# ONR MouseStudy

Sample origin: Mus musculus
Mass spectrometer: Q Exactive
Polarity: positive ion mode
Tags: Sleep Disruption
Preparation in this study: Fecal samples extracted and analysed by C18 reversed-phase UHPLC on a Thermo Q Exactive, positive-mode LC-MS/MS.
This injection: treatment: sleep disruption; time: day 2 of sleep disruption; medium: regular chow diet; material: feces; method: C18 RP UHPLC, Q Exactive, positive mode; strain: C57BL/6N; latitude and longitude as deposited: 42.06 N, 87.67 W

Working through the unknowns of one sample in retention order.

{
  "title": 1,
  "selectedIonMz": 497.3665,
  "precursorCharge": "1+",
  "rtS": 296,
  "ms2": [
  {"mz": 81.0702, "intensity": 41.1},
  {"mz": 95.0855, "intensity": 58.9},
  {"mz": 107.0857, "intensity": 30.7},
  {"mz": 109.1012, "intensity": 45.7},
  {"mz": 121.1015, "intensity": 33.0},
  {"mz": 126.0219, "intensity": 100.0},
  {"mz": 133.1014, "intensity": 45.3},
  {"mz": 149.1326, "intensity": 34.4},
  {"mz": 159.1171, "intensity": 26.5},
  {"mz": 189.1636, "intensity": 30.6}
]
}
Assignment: Ion formula probably C32H49O4+. Likely class: Prenol lipids. A better scan would help confirm this. Confidence 0.89.
Fragment ions: 81.0702: C6H9+ | 95.0855: C7H11+ | 107.0857: C8H11+ | 109.1012: C8H13+ | 121.1015: C9H13+ | 133.1014: C10H13+ | 149.1326: C11H17+ | 159.1171: C12H15+ | 189.1636: C14H21+

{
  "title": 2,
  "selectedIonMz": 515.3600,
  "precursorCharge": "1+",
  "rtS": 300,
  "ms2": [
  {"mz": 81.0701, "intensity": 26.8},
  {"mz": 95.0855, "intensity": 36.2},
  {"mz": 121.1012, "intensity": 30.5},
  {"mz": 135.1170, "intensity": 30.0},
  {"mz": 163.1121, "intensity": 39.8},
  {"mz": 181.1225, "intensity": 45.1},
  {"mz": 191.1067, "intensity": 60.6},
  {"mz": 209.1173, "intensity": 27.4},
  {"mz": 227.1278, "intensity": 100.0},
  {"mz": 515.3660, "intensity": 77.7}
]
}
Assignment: Fragments with one fitting formula: 135.1170 C10H15+, 121.1012 C9H13+, 95.0855 C7H11+, 81.0701 C6H9+. No formula scored well. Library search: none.

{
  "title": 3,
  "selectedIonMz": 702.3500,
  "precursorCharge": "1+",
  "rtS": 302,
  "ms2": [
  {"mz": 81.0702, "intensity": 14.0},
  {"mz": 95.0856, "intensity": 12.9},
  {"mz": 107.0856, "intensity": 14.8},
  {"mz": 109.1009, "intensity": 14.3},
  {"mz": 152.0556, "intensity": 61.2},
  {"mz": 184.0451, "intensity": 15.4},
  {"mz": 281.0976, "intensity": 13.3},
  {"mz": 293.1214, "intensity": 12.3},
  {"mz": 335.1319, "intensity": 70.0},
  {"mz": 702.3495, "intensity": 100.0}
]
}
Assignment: Fragments with one fitting formula: 109.1009 C8H13+, 107.0856 C8H11+, 95.0856 C7H11+, 81.0702 C6H9+. No formula scored well. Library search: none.

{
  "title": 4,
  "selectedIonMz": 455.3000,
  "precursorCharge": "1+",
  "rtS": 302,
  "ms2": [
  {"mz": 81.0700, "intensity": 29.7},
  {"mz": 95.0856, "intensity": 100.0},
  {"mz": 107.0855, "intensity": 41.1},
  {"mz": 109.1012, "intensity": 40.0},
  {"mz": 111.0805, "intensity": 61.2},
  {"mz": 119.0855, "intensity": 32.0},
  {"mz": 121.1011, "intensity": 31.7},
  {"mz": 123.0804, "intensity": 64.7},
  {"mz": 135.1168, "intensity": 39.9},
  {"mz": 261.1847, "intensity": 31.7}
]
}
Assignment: Candidate ion formulas, none certain: C25H43O7+, score 0.56. Assuming C25H43O7+: fragment formulas: 261.1847 C17H25O2+, 135.1168 C10H15+, 123.0804 C8H11O+, 121.1011 C9H13+, 119.0855 C9H11+, 111.0805 C7H11O+, 109.1012 C8H13+, 107.0855 C8H11+, 95.0856 C7H11+, 81.0700 C6H9+. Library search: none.

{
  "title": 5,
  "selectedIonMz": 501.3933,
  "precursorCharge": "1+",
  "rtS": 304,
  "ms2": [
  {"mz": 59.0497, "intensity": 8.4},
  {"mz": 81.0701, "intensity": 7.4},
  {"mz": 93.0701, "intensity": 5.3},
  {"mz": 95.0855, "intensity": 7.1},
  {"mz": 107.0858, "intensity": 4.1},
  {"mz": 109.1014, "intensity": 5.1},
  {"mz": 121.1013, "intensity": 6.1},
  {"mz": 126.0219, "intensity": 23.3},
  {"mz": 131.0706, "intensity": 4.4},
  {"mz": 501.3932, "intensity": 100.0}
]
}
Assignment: Fragments with one fitting formula: 121.1013 C9H13+, 109.1014 C8H13+, 107.0858 C8H11+, 95.0855 C7H11+, 93.0701 C7H9+, 81.0701 C6H9+, 59.0497 C3H7O+. No formula scored well. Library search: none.

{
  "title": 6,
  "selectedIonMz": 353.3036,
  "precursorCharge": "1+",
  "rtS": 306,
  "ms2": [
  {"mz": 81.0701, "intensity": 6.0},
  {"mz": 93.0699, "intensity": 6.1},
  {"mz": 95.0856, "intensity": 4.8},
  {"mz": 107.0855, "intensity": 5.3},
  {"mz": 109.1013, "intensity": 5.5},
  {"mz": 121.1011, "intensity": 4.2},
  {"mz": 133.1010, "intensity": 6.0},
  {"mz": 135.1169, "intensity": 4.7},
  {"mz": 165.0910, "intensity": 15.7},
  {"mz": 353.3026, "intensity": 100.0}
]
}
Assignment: Fragments with one fitting formula: 135.1169 C10H15+, 133.1010 C10H13+, 121.1011 C9H13+, 109.1013 C8H13+, 107.0855 C8H11+, 95.0856 C7H11+, 93.0699 C7H9+, 81.0701 C6H9+. Candidate ion formulas, none certain: C22H41O3+, score 0.41. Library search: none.

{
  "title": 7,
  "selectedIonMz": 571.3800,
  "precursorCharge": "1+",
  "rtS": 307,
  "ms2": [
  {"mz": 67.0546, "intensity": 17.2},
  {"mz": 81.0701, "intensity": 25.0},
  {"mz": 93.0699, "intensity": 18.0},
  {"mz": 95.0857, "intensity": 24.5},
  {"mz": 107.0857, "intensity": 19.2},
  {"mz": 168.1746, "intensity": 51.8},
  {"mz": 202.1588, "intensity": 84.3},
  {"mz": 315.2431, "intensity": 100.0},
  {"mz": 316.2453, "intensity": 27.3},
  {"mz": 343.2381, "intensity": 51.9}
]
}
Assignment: Fragments with one fitting formula: 168.1746 C11H22N+, 107.0857 C8H11+, 95.0857 C7H11+, 93.0699 C7H9+, 81.0701 C6H9+, 67.0546 C5H7+. No formula scored well. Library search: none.

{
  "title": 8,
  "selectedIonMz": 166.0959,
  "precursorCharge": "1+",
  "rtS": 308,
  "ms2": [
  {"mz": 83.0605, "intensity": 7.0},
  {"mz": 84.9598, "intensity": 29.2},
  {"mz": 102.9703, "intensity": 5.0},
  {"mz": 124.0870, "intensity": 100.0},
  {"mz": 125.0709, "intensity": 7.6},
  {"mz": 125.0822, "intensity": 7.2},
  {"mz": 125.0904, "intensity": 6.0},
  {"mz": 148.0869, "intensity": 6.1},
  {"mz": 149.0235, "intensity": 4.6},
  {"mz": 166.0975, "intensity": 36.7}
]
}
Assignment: Ion C8H12N3O+, likely [M+H]+ of C8H11N3O; structure open. Confidence 0.86.
Fragment ions: 83.0605: C4H7N2+ loss of C4H5NO | 124.0870: C6H10N3+ loss of C2H2O | 125.0709: C6H9N2O+ loss of C2H3N | 148.0869: C8H10N3+ loss of H2O | 166.0975: C8H12N3O+ precursor
Chance of each structure for C8H11N3O [M+H]+: N-(2,4-diaminophenyl)acetamide, CC(=O)Nc1ccc(N)cc1N (0.08) | CC(=O)Nc1cnc(C)nc1C (in silico) (0.05) | N-(2,5-dimethylpyrimidin-4-yl)acetamide, CC(=O)Nc1nc(C)ncc1C (in silico) (0.03) | not listed (0.84)

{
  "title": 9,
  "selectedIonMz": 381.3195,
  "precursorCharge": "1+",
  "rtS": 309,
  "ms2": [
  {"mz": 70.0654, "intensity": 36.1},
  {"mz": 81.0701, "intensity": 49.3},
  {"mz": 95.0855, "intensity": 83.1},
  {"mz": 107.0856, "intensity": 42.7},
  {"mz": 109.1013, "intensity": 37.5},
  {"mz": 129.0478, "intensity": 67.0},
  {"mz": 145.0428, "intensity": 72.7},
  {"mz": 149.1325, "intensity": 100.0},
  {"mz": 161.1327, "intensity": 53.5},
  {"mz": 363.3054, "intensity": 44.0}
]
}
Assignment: Fragments with one fitting formula: 161.1327 C12H17+, 149.1325 C11H17+, 109.1013 C8H13+, 107.0856 C8H11+, 95.0855 C7H11+, 81.0701 C6H9+, 70.0654 C4H8N+. Commonly read as 70.0654 (proline immonium), though other structures fit. No formula scored well. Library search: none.

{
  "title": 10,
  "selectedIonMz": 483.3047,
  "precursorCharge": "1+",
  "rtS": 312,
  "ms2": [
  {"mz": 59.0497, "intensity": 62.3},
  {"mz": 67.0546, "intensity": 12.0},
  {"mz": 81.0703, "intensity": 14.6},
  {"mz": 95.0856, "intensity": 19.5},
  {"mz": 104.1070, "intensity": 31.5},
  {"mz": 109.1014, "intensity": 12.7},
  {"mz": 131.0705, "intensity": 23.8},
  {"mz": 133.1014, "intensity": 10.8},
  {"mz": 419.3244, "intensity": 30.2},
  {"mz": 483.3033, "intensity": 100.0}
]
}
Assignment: Fragments with one fitting formula: 133.1014 C10H13+, 109.1014 C8H13+, 104.1070 C5H14NO+, 95.0856 C7H11+, 81.0703 C6H9+, 67.0546 C5H7+, 59.0497 C3H7O+. Commonly read as 104.1070 (choline), though other structures fit. Candidate ion formulas, none certain: C25H43N2O7+, score 0.12. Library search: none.

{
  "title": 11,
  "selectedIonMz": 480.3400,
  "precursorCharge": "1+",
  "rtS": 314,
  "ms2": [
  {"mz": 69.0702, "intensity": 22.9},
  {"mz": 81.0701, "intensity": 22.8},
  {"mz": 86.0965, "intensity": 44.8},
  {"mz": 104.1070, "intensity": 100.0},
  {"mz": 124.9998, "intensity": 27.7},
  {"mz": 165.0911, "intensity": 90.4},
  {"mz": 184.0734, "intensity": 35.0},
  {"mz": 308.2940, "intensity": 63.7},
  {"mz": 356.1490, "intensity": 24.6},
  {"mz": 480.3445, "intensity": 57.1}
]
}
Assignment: Fragments with one fitting formula: 104.1070 C5H14NO+, 86.0965 C5H12N+, 81.0701 C6H9+, 69.0702 C5H9+. Commonly read as 104.1070 (choline), though other structures fit. No formula scored well. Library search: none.

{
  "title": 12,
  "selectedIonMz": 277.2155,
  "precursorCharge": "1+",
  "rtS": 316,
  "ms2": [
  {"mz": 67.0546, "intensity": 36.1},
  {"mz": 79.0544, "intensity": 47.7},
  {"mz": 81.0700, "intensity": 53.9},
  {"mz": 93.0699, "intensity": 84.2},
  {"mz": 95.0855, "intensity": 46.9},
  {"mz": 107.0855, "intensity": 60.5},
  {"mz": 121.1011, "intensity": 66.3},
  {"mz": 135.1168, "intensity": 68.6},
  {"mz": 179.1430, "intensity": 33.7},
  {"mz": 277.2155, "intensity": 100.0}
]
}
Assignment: Ion formula probably C16H30NaO2+. This ion alone may not settle the call. Confidence 0.83.
Fragment ions: 67.0546: C5H7+ | 79.0544: C6H7+ | 81.0700: C6H9+ | 93.0699: C7H9+ | 95.0855: C7H11+ | 107.0855: C8H11+ | 121.1011: C9H13+ | 135.1168: C10H15+ | 179.1430: C12H19O+ loss of C4H11NaO | 277.2155: C16H30NaO2+ precursor

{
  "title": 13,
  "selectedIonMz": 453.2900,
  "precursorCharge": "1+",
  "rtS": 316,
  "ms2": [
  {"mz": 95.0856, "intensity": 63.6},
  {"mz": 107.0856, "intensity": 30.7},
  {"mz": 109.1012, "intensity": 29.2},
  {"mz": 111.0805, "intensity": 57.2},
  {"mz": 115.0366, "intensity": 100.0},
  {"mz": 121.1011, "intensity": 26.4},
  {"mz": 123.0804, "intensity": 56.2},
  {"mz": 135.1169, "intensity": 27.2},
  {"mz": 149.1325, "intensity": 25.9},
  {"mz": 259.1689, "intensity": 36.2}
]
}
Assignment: Fragments with one fitting formula: 149.1325 C11H17+, 135.1169 C10H15+, 121.1011 C9H13+, 109.1012 C8H13+, 107.0856 C8H11+, 95.0856 C7H11+. No formula scored well. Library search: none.

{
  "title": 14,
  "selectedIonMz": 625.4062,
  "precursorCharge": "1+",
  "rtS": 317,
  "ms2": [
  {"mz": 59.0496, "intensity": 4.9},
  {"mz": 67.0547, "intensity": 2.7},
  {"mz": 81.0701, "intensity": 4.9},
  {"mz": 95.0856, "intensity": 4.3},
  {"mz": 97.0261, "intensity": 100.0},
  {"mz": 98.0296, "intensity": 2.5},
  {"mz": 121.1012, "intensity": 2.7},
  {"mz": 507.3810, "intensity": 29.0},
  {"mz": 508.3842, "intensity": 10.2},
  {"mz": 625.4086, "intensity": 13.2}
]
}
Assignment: Ion C36H58NaO7+, likely [M+Na]+ of C36H58O7; structure open. Confidence 0.78.
Fragment ions: 59.0496: C3H7O+ | 81.0701: C6H9+ | 95.0856: C7H11+ | 97.0261: C3H6NaO2+ | 625.4086: C36H58NaO7+ precursor

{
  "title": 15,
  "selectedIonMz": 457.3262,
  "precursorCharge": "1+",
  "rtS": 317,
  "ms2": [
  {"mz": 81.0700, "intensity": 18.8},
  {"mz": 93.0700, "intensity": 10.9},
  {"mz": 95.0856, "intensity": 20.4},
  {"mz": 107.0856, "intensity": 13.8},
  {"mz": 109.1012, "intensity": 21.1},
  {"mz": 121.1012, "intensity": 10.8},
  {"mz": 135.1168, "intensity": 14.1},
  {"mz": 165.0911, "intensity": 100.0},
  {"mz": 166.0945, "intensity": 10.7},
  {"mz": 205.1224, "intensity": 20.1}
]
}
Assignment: Candidate ion formulas, none certain: C24H45N2O6+, score 0.62. The first would be C24H44N2O6 as [M+H]+. Assuming C24H45N2O6+: assigned ions: 205.1224 C13H17O2+, 165.0911 C10H13O2+, 135.1168 C10H15+, 121.1012 C9H13+, 109.1012 C8H13+, 107.0856 C8H11+, 95.0856 C7H11+, 93.0700 C7H9+, 81.0700 C6H9+. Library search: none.
